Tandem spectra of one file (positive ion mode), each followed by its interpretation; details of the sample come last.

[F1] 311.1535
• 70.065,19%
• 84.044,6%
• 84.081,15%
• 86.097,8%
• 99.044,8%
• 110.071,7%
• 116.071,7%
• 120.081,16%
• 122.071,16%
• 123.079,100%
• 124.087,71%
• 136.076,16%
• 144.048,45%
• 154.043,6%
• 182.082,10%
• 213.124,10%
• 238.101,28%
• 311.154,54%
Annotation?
Tentative formulas, best first: C14H23N4O2S+ 0.85. Top candidate: [M+H]+ of C14H22N4O2S. Assuming C14H23N4O2S+: main product ions: 238.101 C11H16N3OS+, 154.043 C6H8N3S+, 144.048 C6H10NOS+, 136.076 C8H10NO+, 124.087 C6H10N3+, 122.071 C6H8N3+, 120.081 C8H10N+, 116.071 C5H10NO2+, 110.071 C5H8N3+, 99.044 C5H7O2+, 86.097 C5H12N+, 84.081 C5H10N+, 84.044 C4H6NO+, 70.065 C4H8N+. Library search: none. Eluted at 0.5 min.

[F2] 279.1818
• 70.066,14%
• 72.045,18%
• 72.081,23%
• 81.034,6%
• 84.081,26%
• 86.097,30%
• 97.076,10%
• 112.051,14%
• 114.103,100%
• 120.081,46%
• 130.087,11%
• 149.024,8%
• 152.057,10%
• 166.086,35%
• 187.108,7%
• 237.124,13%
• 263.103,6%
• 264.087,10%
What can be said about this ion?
Best ion formula, uncertain: C14H23N4O2+. Estimated probability 0.54. Eluted at 0.5 min.
Annotated peaks: m/z 70.066 C4H8N+; m/z 72.045 C3H6NO+; m/z 72.081 C4H10N+; m/z 81.034 C5H5O+ (C9H18N4O lost); m/z 84.081 C5H10N+ (C9H13N3O2 lost); m/z 86.097 C5H12N+ (C9H11N3O2 lost); m/z 97.076 C5H9N2+ (C9H14N2O2 lost); m/z 112.051 C4H6N3O+ (C10H17NO lost); m/z 114.103 C5H12N3+ (C9H11NO2 lost); m/z 120.081 C8H10N+ (C6H13N3O2 lost); m/z 130.087 C6H12NO2+ (C8H11N3 lost); m/z 166.086 C9H12NO2+ (C5H11N3 lost)

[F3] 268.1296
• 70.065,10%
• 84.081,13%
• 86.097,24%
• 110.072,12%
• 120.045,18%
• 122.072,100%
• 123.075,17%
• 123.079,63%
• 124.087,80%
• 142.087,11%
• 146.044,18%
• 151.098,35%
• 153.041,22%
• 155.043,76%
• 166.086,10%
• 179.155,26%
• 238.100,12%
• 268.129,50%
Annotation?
Best ion formula, uncertain: C12H18N3O4+. Estimated probability 0.76. Eluted at 0.6 min.
Annotated peaks: m/z 70.065 C4H8N+ (C8H10N2O4 lost); m/z 84.081 C5H10N+ (C7H8N2O4 lost); m/z 86.097 C5H12N+ (C7H6N2O4 lost); m/z 110.072 C5H8N3+ (C7H10O4 lost); m/z 120.045 C7H6NO+ (C5H12N2O3 lost); m/z 122.072 C6H8N3+ (C6H10O4 lost); m/z 123.079 C6H9N3+•; m/z 124.087 C6H10N3+ (C6H8O4 lost); m/z 142.087 C7H12NO2+ (C5H6N2O2 lost); m/z 166.086 C9H12NO2+ (C3H6N2O2 lost); m/z 268.129 C12H18N3O4+ precursor

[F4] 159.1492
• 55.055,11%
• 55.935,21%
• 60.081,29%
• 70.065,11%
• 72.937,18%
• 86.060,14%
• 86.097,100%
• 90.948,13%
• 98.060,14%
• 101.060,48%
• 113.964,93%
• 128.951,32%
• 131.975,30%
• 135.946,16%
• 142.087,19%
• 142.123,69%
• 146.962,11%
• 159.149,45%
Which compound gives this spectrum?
C3:0 Cadaverine, CCC(=O)NCCCCCN; C8H18N2O, [M+H]+. No standard was run. Some main peaks are unassigned, so the spectrum may be mixed. Eluted at 0.5 min.

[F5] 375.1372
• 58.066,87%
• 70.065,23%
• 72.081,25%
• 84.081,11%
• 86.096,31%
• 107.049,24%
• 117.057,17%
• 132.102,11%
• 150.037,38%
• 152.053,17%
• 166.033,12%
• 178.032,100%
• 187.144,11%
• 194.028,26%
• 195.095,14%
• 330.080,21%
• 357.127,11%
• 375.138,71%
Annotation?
Ion C19H23N2O4S+, likely [M+H]+ of C19H22N2O4S; structure open. Class: Benzothiazepines. Estimated probability 0.90. Eluted at 0.7 min.
Annotated peaks: m/z 58.066 C3H8N+; m/z 70.065 C4H8N+; m/z 72.081 C4H10N+; m/z 84.081 C5H10N+; m/z 86.096 C5H12N+; m/z 107.049 C7H7O+; m/z 117.057 C8H7N+•; m/z 132.102 C6H14NO2+; m/z 150.037 C8H8NS+; m/z 152.053 C8H10NS+; m/z 166.033 C8H8NOS+; m/z 178.032 C9H8NOS+ (C10H15NO3 lost); m/z 194.028 C9H8NO2S+ (C10H15NO2 lost); m/z 195.095 C10H15N2S+ (C9H8O4 lost); m/z 330.080 C17H16NO4S+ (C2H7N lost); m/z 357.127 C19H21N2O3S+ (H2O lost); m/z 375.138 C19H23N2O4S+ precursor
Candidates for C19H22N2O4S [M+H]+, with the chance of each: CN(C)CCN1C(=O)C(O)C(c2ccc(O)cc2)S(=O)c2ccccc21 (in silico): 0.13; not listed: 0.87

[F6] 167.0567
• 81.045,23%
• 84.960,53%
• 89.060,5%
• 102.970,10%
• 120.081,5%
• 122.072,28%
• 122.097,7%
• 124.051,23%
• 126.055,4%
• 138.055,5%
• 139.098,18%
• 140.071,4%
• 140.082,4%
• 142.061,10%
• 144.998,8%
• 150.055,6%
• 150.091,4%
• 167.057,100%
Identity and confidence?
The ion is C6H7N4O2+. This scan alone may not settle the call. Eluted at 0.4 min.

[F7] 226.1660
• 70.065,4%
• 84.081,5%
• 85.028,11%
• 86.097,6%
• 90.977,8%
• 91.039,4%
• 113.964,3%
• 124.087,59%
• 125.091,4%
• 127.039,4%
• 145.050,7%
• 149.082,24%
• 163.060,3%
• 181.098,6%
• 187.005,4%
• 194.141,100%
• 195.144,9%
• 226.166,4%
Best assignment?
Ion C10H20N5O+, likely [M+H]+ of C10H19N5O; structure open. Estimated probability 0.83. Eluted at 0.8 min.
Annotated peaks: m/z 70.065 C4H8N+ (C6H12N4O lost); m/z 84.081 C5H10N+ (C5H10N4O lost); m/z 86.097 C5H12N+ (C5H8N4O lost); m/z 124.087 C6H10N3+ (C4H10N2O lost); m/z 149.082 C7H9N4+ (C3H11NO lost); m/z 194.141 C9H16N5+ (CH4O lost); m/z 226.166 C10H20N5O+ precursor

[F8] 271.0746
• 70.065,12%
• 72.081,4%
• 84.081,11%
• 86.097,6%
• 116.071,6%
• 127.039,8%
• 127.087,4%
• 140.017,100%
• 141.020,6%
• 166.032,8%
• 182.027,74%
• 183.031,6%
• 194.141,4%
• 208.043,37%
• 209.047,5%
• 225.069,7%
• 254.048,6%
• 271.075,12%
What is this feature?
[M+H]+ of C11H14N2O4S, probably 3-(Cystein-S-yl)paracetamol, CC(=O)Nc1ccc(O)c(SCC(N)C(=O)O)c1. Class: Carboxylic acids and derivatives. Estimated probability 0.74. Eluted at 0.5 min.
Annotated peaks: m/z 70.065 C4H8N+; m/z 72.081 C4H10N+ (C7H5NO4S lost); m/z 84.081 C5H10N+ (C6H5NO4S lost); m/z 86.097 C5H12N+ (C6H3NO4S lost); m/z 116.071 C5H10NO2+ (C6H5NO2S lost); m/z 127.039 C6H7O3+ (C5H8N2OS lost); m/z 140.017 C6H6NOS+ (C5H9NO3 lost); m/z 166.032 C8H8NOS+ (C3H7NO3 lost); m/z 182.027 C8H8NO2S+ (C3H7NO2 lost); m/z 208.043 C10H10NO2S+ (CH5NO2 lost); m/z 225.069 C10H13N2O2S+ (CH2O2 lost); m/z 254.048 C11H12NO4S+ (NH3 lost); m/z 271.075 C11H15N2O4S+ precursor
Candidates for C11H14N2O4S [M+H]+, with the chance of each: 3-(Cystein-S-yl)paracetamol, CC(=O)Nc1ccc(O)c(SCC(N)C(=O)O)c1: 0.74; not listed: 0.26

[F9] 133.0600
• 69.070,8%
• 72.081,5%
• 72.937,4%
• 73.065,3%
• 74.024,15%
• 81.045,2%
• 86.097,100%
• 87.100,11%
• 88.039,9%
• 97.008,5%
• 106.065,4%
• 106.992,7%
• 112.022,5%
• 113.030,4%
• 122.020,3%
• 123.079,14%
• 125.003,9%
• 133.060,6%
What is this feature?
Fragments with one fitting formula: 88.039 C3H6NO2+, 74.024 C2H4NO2+. No formula scored well. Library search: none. Eluted at 0.8 min.

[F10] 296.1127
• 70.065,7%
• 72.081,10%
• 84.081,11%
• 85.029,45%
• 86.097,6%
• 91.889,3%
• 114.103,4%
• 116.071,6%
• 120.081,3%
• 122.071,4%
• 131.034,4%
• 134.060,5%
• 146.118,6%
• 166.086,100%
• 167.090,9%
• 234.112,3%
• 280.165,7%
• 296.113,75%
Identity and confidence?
Best ion formula, uncertain: C14H18NO6+. Estimated probability 0.51. Eluted at 0.7 min.
Annotated peaks: m/z 70.065 C4H8N+; m/z 72.081 C4H10N+; m/z 84.081 C5H10N+; m/z 85.029 C4H5O2+; m/z 86.097 C5H12N+; m/z 116.071 C5H10NO2+ (C9H8O4 lost); m/z 131.034 C5H7O4+ (C9H11NO2 lost); m/z 134.060 C8H8NO+ (C6H10O5 lost); m/z 166.086 C9H12NO2+ (C5H6O4 lost); m/z 296.113 C14H18NO6+ precursor

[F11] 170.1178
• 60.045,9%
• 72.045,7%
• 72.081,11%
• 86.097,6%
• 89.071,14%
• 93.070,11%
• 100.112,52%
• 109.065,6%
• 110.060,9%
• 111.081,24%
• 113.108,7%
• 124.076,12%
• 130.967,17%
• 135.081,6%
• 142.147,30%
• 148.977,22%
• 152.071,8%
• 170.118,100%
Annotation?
Best ion formula, uncertain: C9H16NO2+. Estimated probability 0.88. Eluted at 0.8 min.
Annotated peaks: m/z 60.045 C2H6NO+ (C7H10O lost); m/z 72.045 C3H6NO+ (C6H10O lost); m/z 72.081 C4H10N+ (C5H6O2 lost); m/z 86.097 C5H12N+ (C4H4O2 lost); m/z 93.070 C7H9+ (C2H7NO2 lost); m/z 100.112 C6H14N+ (C3H2O2 lost); m/z 109.065 C7H9O+ (C2H7NO lost); m/z 110.060 C6H8NO+ (C3H8O lost); m/z 111.081 C7H11O+ (C2H5NO lost); m/z 124.076 C7H10NO+ (C2H6O lost); m/z 135.081 C9H11O+ (H2O + NH3 lost); m/z 170.118 C9H16NO2+ precursor

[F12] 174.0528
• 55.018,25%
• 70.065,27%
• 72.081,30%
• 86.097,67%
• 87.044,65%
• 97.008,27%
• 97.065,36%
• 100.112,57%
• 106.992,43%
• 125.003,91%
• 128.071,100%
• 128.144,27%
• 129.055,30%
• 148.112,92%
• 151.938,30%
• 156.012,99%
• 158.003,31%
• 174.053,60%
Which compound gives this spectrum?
The ion is C8H9NNaO2+. This ion alone may not settle the call. Some main peaks are unassigned, so the spectrum may be mixed. Eluted at 0.8 min.

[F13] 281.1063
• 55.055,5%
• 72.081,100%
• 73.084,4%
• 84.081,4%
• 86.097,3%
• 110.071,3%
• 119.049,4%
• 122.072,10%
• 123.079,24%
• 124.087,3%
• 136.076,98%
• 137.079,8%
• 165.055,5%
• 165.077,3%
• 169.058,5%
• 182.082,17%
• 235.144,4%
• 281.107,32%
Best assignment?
Ion C12H17N4O2S+, likely [M+H]+ of C12H16N4O2S; structure open. This scan alone may not settle the call. Estimated probability 0.75. Eluted at 0.6 min.
Annotated peaks: m/z 55.055 C4H7+; m/z 72.081 C4H10N+; m/z 84.081 C5H10N+ (C7H7N3O2S lost); m/z 119.049 C8H7O+ (C4H10N4OS lost); m/z 122.072 C6H8N3+ (C6H9NO2S lost); m/z 123.079 C6H9N3+•; m/z 136.076 C8H10NO+ (C4H7N3OS lost); m/z 281.107 C12H17N4O2S+ precursor
Candidates, with the chance of each: Cc1ncc(Cn2c(C)c(CCO)sc2=O)c(N)n1 as [M+H]+: 0.38; Cc1ncc(C[n+]2csc(CCOO)c2C)c(N)n1 as [M]+: 0.05; CC1=C(CCO)S(=O)C=[N+]1Cc1cnc(C)nc1N as [M]+: 0.03; not listed: 0.54

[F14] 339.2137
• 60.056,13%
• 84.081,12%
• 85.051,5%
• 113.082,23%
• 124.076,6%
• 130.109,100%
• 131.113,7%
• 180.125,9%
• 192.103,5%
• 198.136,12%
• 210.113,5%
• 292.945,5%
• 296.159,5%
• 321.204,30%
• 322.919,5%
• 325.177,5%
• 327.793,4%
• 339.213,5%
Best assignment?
Losses from the precursor: H2O to 321.204. Tentative formulas, best first: C15H27N6O3+ 0.68. Top candidate: [M+H]+ of C15H26N6O3. Assuming C15H27N6O3+: fragment formulas: 321.204 C15H25N6O2+, 210.113 C11H16NO3+, 198.136 C8H16N5O+, 192.103 C11H14NO2+, 180.125 C8H14N5+, 124.076 C7H10NO+, 113.082 C4H9N4+, 84.081 C5H10N+. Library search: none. Eluted at 1.4 min.

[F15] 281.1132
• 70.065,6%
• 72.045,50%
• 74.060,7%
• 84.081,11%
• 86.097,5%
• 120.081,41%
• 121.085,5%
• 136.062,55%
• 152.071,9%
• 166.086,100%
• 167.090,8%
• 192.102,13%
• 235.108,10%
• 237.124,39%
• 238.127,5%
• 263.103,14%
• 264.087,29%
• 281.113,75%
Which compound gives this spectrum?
Tentatively Asp-Phe, NC(CC(=O)O)C(=O)NC(Cc1ccccc1)C(=O)O or a related isomer (C13H16N2O5, [M+H]+). Estimated probability 0.69. Eluted at 0.5 min.
Annotated peaks: m/z 70.065 C4H8N+; m/z 72.045 C3H6NO+; m/z 74.060 C3H8NO+; m/z 84.081 C5H10N+ (C8H7NO5 lost); m/z 86.097 C5H12N+ (C8H5NO5 lost); m/z 120.081 C8H10N+ (C5H7NO5 lost); m/z 152.071 C8H10NO2+ (C5H7NO3 lost); m/z 166.086 C9H12NO2+ (C4H5NO3 lost); m/z 192.102 C11H14NO2+ (C2H3NO3 lost); m/z 235.108 C12H15N2O3+ (CH2O2 lost); m/z 237.124 C12H17N2O3+ (CO2 lost); m/z 263.103 C13H15N2O4+ (H2O lost); m/z 264.087 C13H14NO5+ (NH3 lost); m/z 281.113 C13H17N2O5+ precursor
Candidates for C13H16N2O5 [M+H]+, with the chance of each: Asp-Phe, NC(CC(=O)O)C(=O)NC(Cc1ccccc1)C(=O)O: 0.69; not listed: 0.31

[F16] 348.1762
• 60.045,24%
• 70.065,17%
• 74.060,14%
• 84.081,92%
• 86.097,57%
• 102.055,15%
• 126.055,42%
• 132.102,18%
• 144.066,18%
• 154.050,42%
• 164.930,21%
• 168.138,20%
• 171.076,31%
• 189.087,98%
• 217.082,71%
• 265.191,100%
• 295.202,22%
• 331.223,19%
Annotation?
Ion C14H26N3O7+, likely [M+H]+ of C14H25N3O7; structure open. This scan alone may not settle the call. Estimated probability 0.82. Eluted at 0.8 min.
Annotated peaks: m/z 60.045 C2H6NO+; m/z 70.065 C4H8N+; m/z 74.060 C3H8NO+; m/z 84.081 C5H10N+; m/z 86.097 C5H12N+; m/z 102.055 C4H8NO2+; m/z 126.055 C6H8NO2+; m/z 132.102 C6H14NO2+; m/z 144.066 C6H10NO3+; m/z 154.050 C7H8NO3+ (C7H18N2O4 lost); m/z 168.138 C10H18NO+ (C4H8N2O6 lost); m/z 171.076 C7H11N2O3+ (C7H15NO4 lost); m/z 189.087 C7H13N2O4+ (C7H13NO3 lost); m/z 217.082 C8H13N2O5+ (C6H13NO2 lost)
Candidates for C14H25N3O7 [M+H]+, with the chance of each: Ser-Glu-Leu, CC(C)CC(NC(=O)C(CCC(=O)O)NC(=O)C(N)CO)C(=O)O: 0.19; Ser-Glu-Ile, CCC(C)C(NC(=O)C(CCC(=O)O)NC(=O)C(N)CO)C(=O)O: 0.06; not listed: 0.75

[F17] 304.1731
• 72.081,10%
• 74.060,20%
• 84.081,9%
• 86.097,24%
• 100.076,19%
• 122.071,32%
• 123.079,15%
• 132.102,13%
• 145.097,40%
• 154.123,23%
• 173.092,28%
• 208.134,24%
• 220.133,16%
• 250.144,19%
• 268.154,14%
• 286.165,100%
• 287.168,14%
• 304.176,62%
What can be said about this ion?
Fragments with one fitting formula: 154.123 C9H16NO+, 145.097 C6H13N2O2+, 132.102 C6H14NO2+, 122.071 C6H8N3+, 100.076 C5H10NO+, 86.097 C5H12N+, 84.081 C5H10N+, 74.060 C3H8NO+, 72.081 C4H10N+. Commonly read as 86.097 (leucine or isoleucine immonium), though other structures fit. No formula scored well. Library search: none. Eluted at 0.9 min.

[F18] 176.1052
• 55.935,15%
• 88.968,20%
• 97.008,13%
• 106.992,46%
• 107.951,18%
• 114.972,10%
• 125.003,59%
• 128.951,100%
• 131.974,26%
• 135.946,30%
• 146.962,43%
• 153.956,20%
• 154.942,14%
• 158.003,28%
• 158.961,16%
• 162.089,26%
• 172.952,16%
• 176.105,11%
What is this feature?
No formula scored well. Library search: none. Eluted at 1.5 min.

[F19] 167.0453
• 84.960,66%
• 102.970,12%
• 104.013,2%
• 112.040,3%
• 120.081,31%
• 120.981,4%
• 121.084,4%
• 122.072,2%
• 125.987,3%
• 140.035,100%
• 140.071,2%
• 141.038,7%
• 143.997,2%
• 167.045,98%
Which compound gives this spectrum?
Ion C7H7N2O3+, likely [M+H]+ of C7H6N2O3; structure open. Eluted at 0.8 min.

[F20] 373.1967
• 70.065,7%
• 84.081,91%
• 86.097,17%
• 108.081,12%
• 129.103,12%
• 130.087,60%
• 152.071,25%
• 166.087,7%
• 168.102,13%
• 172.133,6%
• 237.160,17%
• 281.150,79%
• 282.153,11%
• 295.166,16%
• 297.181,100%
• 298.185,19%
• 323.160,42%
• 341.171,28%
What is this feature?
Best ion formula, uncertain: C17H29N2O7+. Estimated probability 0.64. Eluted at 1.3 min.
Annotated peaks: m/z 70.065 C4H8N+; m/z 84.081 C5H10N+; m/z 86.097 C5H12N+; m/z 108.081 C7H10N+; m/z 129.103 C6H13N2O+; m/z 130.087 C6H12NO2+; m/z 152.071 C8H10NO2+; m/z 166.087 C9H12NO2+; m/z 168.102 C9H14NO2+; m/z 172.133 C9H18NO2+; m/z 237.160 C13H21N2O2+ (C4H8O5 lost); m/z 281.150 C14H21N2O4+ (C3H8O3 lost); m/z 295.166 C15H23N2O4+ (C2H6O3 lost); m/z 297.181 C15H25N2O4+ (C2H4O3 lost); m/z 323.160 C16H23N2O5+ (CH6O2 lost); m/z 341.171 C16H25N2O6+ (CH4O lost)

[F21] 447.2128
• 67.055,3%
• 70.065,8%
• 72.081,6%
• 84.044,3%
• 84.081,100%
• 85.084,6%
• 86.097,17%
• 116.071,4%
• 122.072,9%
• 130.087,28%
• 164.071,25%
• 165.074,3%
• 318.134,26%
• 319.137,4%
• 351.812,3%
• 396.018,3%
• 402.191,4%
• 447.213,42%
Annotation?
Fragments with one fitting formula: 130.087 C6H12NO2+, 122.072 C6H8N3+, 86.097 C5H12N+, 84.081 C5H10N+, 72.081 C4H10N+, 70.065 C4H8N+. Commonly read as 86.097 (leucine or isoleucine immonium), 84.081 (lysine or pipecolate immonium), though other structures fit. Tentative formulas, best first: C23H31N2O7+ 0.47. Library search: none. Eluted at 0.7 min.

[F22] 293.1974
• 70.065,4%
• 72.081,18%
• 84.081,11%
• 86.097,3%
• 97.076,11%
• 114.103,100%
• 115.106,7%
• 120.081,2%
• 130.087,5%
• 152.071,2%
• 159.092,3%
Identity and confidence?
Best ion formula, uncertain: C15H25N4O2+. Estimated probability 0.58. Eluted at 0.6 min.
Annotated peaks: m/z 70.065 C4H8N+; m/z 72.081 C4H10N+; m/z 84.081 C5H10N+; m/z 97.076 C5H9N2+ (C10H16N2O2 lost); m/z 114.103 C5H12N3+ (C10H13NO2 lost); m/z 130.087 C6H12NO2+ (C9H13N3 lost)

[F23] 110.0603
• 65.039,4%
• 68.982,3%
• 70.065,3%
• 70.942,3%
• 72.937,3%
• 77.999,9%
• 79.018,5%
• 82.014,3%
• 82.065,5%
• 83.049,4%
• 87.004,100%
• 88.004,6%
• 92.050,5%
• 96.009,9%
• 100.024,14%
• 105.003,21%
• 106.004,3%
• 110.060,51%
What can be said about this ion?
The ion is C6H8NO+. May be an in-source fragment. Some main peaks are unassigned, so the spectrum may be mixed. Eluted at 0.8 min.

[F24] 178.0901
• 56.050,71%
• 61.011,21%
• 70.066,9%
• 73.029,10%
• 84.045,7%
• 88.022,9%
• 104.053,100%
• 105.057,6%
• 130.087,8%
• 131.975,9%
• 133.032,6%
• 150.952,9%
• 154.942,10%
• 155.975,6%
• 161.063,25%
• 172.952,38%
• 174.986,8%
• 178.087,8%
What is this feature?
[M+H]+ of C7H15NO2S, probably Methionine ethyl ester, CCOC(=O)C(N)CCSC. Class: Carboxylic acids and derivatives. Estimated probability 0.83. Eluted at 0.9 min.
Annotated peaks: m/z 56.050 C3H6N+ (C4H10O2S lost); m/z 61.011 C2H5S+ (C5H11NO2 lost); m/z 70.066 C4H8N+ (C3H8O2S lost); m/z 73.029 C3H5O2+ (C4H11NS lost); m/z 84.045 C4H6NO+ (C3H10OS lost); m/z 88.022 C3H6NS+ (C4H10O2 lost); m/z 104.053 C4H10NS+ (C3H6O2 lost); m/z 130.087 C6H12NO2+ (CH4S lost); m/z 133.032 C5H9O2S+ (C2H7N lost); m/z 161.063 C7H13O2S+ (NH3 lost)
Candidates for C7H15NO2S [M+H]+, with the chance of each: Methionine ethyl ester, CCOC(=O)C(N)CCSC: 0.83; not listed: 0.17

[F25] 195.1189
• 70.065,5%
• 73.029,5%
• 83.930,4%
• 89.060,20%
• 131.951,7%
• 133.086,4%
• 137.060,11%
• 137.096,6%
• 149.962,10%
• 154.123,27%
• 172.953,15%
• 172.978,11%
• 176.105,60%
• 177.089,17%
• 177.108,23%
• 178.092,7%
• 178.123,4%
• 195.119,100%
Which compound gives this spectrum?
[M+Na]+ of C9H17NO2, probably gabapentin, NCC1(CC(=O)O)CCCCC1. What was isolated is the M+1 isotope of that ion. Estimated probability 0.71. Eluted at 1.2 min.
